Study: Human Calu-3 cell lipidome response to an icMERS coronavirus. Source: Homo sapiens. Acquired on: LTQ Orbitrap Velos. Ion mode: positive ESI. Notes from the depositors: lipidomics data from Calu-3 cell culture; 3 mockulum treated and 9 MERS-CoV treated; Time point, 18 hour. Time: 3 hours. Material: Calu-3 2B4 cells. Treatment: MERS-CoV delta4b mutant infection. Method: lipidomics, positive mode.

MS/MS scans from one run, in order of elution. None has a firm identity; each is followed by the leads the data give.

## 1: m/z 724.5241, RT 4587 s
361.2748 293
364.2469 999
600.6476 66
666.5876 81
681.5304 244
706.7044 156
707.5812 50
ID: Best ion formula, uncertain: C41H75NO7P+. Likely class: Glycerophospholipids. (p = 0.82).
Peak assignments: m/z 361.2748 C23H37O3+ | m/z 364.2469 C21H34NO4+

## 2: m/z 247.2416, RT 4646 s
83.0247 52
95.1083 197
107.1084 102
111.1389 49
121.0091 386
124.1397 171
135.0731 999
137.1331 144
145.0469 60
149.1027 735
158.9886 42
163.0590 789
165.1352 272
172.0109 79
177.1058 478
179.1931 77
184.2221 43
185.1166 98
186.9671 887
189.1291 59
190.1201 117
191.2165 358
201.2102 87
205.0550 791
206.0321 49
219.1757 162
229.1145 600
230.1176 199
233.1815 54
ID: The ion is C18H31+. This scan alone may not settle the call. Much of the strong signal is not assigned to this ion.

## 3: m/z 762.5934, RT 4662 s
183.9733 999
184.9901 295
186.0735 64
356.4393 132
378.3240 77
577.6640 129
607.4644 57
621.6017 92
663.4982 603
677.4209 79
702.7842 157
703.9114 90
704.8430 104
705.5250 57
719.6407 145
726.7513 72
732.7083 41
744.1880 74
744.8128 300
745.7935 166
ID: The ion is C42H85NO8P+. This scan alone may not settle the call. Much of the strong signal is not assigned to this ion.

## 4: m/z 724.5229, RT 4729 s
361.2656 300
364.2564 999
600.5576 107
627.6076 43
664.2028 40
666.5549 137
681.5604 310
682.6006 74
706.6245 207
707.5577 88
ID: Best ion formula, uncertain: C41H75NO7P+. Much of the strong signal is not assigned to this ion.

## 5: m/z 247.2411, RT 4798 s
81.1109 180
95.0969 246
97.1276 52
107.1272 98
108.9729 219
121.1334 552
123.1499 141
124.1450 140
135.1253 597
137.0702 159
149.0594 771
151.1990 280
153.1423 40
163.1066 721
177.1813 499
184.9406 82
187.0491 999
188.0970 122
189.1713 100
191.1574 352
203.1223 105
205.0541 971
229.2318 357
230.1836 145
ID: The ion is C18H31+. This scan alone may not settle the call. Much of the strong signal is not assigned to this ion.

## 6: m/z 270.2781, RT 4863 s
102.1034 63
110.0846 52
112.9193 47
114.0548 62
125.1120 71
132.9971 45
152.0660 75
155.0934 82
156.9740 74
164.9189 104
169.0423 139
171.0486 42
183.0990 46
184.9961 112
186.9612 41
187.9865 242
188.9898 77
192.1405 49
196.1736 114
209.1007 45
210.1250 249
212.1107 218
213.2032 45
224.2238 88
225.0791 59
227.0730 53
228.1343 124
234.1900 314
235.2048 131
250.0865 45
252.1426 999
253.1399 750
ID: Best ion formula, uncertain: C17H36NO+. Much of the strong signal is not assigned to this ion.

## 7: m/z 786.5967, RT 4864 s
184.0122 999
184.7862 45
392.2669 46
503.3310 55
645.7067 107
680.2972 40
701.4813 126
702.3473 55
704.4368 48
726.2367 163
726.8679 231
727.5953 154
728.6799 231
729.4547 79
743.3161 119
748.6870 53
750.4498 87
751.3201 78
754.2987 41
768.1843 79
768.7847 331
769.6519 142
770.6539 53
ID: Best ion formula, uncertain: C44H85NO8P+.

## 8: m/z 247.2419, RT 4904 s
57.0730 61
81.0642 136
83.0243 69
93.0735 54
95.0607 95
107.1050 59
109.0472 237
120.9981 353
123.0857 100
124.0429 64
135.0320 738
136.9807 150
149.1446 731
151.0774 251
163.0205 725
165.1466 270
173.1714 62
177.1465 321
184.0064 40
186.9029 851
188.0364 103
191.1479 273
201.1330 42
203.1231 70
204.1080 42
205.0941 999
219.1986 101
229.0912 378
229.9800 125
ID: The ion is C18H31+. This scan alone may not settle the call. Much of the strong signal is not assigned to this ion.

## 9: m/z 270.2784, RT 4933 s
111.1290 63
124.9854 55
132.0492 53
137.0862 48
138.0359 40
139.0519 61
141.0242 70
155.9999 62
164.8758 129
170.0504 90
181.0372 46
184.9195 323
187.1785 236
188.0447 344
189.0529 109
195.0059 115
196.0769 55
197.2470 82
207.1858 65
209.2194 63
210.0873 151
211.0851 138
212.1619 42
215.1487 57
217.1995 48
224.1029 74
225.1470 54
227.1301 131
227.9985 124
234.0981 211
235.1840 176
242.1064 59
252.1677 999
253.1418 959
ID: Best ion formula, uncertain: C17H36NO+. This scan alone may not settle the call. Much of the strong signal is not assigned to this ion.

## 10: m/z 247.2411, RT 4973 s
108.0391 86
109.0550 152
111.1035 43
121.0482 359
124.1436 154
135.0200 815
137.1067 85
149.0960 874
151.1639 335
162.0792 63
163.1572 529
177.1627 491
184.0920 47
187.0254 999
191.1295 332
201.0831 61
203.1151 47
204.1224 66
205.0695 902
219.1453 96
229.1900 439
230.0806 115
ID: The ion is C18H31+. This scan alone may not settle the call. Much of the strong signal is not assigned to this ion.

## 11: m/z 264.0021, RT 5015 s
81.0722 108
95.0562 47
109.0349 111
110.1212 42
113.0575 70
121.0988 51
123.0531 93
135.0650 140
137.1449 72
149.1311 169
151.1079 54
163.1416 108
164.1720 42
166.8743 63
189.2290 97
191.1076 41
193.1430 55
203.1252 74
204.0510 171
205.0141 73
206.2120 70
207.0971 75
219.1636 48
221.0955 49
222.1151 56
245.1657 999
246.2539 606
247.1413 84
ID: Likely inorganic or metal-containing ion. This scan alone may not settle the call. (p = 0.78)

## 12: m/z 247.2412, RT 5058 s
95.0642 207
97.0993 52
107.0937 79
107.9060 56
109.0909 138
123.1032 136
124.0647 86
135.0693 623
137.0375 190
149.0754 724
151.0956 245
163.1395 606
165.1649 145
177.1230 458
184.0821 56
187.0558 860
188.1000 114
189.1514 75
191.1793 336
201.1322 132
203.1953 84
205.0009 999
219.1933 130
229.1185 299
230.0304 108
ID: Best ion formula, uncertain: C18H31+. This scan alone may not settle the call. Much of the strong signal is not assigned to this ion.

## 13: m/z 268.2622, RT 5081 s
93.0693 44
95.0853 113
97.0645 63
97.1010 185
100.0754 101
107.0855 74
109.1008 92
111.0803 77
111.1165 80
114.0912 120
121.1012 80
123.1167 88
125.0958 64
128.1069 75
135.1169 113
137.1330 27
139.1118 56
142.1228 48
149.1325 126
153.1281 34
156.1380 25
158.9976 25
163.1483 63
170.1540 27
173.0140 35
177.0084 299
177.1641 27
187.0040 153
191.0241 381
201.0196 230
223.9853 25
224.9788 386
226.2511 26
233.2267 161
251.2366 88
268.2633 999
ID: Best ion formula, uncertain: C17H34NO+. (p = 0.82).
Peak assignments: m/z 93.0693 C7H9+ | m/z 95.0853 C7H11+ | m/z 97.0645 C6H9O+ | m/z 97.1010 C7H13+ | m/z 100.0754 C5H10NO+ | m/z 107.0855 C8H11+ | m/z 109.1008 C8H13+ | m/z 111.0803 C7H11O+ | m/z 111.1165 C8H15+ | m/z 114.0912 C6H12NO+ | m/z 121.1012 C9H13+ | m/z 123.1167 C9H15+ | m/z 125.0958 C8H13O+ | m/z 128.1069 C7H14NO+ | m/z 135.1169 C10H15+ | m/z 137.1330 C10H17+ | m/z 139.1118 C9H15O+ | m/z 142.1228 C8H16NO+ | m/z 153.1281 C10H17O+ | m/z 156.1380 C9H18NO+ | m/z 170.1540 C10H20NO+ | m/z 233.2267 C17H29+ | m/z 251.2366 C17H31O+ | m/z 268.2633 C17H34NO+ (precursor)

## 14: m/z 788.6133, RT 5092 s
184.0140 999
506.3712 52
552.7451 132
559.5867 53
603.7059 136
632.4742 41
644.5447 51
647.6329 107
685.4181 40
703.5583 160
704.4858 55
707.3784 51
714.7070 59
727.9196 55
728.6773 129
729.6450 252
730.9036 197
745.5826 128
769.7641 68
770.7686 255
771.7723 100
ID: Best ion formula, uncertain: C44H87NO8P+.

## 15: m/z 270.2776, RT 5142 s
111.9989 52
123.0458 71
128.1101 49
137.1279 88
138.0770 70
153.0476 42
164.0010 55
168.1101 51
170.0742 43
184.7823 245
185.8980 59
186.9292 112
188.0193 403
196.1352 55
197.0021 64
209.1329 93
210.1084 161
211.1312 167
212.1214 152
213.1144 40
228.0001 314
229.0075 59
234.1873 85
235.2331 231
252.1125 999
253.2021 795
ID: Best ion formula, uncertain: C17H36NO+. This scan alone may not settle the call. Much of the strong signal is not assigned to this ion.

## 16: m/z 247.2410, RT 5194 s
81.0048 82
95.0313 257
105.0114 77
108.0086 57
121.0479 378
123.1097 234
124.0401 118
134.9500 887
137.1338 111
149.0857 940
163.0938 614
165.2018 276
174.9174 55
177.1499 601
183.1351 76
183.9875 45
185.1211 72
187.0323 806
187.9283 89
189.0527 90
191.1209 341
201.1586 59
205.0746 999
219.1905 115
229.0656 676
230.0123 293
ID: The ion is C18H31+. This scan alone may not settle the call. Much of the strong signal is not assigned to this ion.

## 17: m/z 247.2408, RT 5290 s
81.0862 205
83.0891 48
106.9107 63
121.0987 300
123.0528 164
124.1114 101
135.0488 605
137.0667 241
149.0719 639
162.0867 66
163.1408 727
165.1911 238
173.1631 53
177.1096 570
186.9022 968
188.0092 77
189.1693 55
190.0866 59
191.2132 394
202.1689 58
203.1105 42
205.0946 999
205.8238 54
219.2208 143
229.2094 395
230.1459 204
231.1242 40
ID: The ion is C18H31+. This scan alone may not settle the call. Much of the strong signal is not assigned to this ion.

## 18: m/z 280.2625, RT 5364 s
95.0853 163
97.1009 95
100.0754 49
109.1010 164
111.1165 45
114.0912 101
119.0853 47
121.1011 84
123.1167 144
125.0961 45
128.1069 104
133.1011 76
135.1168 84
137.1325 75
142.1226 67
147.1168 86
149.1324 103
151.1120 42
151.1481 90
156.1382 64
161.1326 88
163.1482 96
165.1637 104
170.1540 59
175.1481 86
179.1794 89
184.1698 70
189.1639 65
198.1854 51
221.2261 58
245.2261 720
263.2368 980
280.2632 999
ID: Likely formula C18H33NO ([M+H]+, ion C18H34NO+). Likely class: Fatty Acyls. (p = 0.88).
Peak assignments: m/z 95.0853 C7H11+ | m/z 97.1009 C7H13+ | m/z 100.0754 C5H10NO+ | m/z 109.1010 C8H13+ | m/z 111.1165 C8H15+ | m/z 114.0912 C6H12NO+ | m/z 119.0853 C9H11+ | m/z 121.1011 C9H13+ | m/z 123.1167 C9H15+ | m/z 125.0961 C8H13O+ | m/z 128.1069 C7H14NO+ | m/z 133.1011 C10H13+ | m/z 135.1168 C10H15+ | m/z 137.1325 C10H17+ | m/z 142.1226 C8H16NO+ | m/z 147.1168 C11H15+ | m/z 149.1324 C11H17+ | m/z 151.1120 C10H15O+ | m/z 151.1481 C11H19+ | m/z 156.1382 C9H18NO+ | m/z 163.1482 C12H19+ | m/z 165.1637 C12H21+ | m/z 170.1540 C10H20NO+ | m/z 179.1794 C13H23+ | m/z 184.1698 C11H22NO+ | m/z 198.1854 C12H24NO+ | m/z 221.2261 C16H29+ | m/z 245.2261 C18H29+ | m/z 263.2368 C18H31O+ | m/z 280.2632 C18H34NO+ (precursor)
